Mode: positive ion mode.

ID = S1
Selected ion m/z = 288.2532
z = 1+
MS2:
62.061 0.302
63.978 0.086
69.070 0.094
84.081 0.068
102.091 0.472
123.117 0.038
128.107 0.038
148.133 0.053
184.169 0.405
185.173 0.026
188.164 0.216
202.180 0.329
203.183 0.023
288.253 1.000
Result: Small ions: 148.133 C7H18NO2+, 128.107 C7H14NO+, 102.091 C5H12NO+, 84.081 C5H10N+, 69.070 C5H9+, 62.061 C2H8NO+. Retention 92 s.

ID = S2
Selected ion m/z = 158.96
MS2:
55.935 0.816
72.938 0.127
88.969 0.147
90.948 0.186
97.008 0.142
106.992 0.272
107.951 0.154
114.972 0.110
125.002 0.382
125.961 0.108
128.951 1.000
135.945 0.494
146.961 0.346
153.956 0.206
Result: Reads as inorganic or metal-containing ion. Retention 89 s.

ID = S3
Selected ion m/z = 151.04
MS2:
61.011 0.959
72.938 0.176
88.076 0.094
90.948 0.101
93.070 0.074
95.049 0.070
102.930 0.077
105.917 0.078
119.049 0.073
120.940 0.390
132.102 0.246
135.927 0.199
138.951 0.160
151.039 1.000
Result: Small ions: 95.049 C6H7O+, 88.076 C4H10NO+. Retention 92 s.

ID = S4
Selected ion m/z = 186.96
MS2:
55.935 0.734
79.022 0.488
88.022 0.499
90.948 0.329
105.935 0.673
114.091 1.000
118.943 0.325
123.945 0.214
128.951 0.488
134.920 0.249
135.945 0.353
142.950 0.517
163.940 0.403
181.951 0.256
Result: Reads as inorganic or metal-containing ion. Retention 89 s.

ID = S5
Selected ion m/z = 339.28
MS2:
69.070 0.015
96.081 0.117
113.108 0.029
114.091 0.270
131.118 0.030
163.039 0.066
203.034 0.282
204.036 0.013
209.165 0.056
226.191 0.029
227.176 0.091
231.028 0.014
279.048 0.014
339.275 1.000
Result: Small ions: 131.118 C6H15N2O+, 114.091 C6H12NO+, 113.108 C6H13N2+, 96.081 C6H10N+, 69.070 C5H9+. Retention 87 s.

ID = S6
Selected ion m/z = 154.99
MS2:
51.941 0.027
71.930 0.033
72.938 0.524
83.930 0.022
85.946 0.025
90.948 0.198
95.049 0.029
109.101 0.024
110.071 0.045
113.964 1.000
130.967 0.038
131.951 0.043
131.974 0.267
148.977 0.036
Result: Reads as inorganic or metal-containing ion. Retention 89 s.

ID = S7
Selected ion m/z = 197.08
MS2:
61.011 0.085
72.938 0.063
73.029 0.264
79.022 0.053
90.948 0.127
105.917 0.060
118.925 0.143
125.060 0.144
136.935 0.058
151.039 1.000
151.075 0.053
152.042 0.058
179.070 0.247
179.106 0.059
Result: Small ions: 125.060 C7H9O2+, 73.029 C3H5O2+. Retention 91 s.

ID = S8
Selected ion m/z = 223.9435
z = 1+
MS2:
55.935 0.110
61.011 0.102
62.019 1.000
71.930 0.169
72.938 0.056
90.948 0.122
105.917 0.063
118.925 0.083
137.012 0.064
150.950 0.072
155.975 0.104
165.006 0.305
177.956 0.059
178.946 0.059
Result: Reads as inorganic or metal-containing ion. Retention 91 s.

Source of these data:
Organism: Euphorbiaceae
Instrument: Q-Exactive Plus
Preparation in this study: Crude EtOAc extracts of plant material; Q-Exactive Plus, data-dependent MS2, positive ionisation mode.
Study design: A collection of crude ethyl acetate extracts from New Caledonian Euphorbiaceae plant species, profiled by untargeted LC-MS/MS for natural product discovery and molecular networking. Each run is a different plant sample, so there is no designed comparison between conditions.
Material: plant crude extract
Method: Q-Exactive Plus, ddMS2, positive mode
Setting: New Caledonia
Extract: ethyl acetate
Study: New Caledonian Euphorbiaceae part1
Tags: euphorbiaceae, new-caledonia
Repository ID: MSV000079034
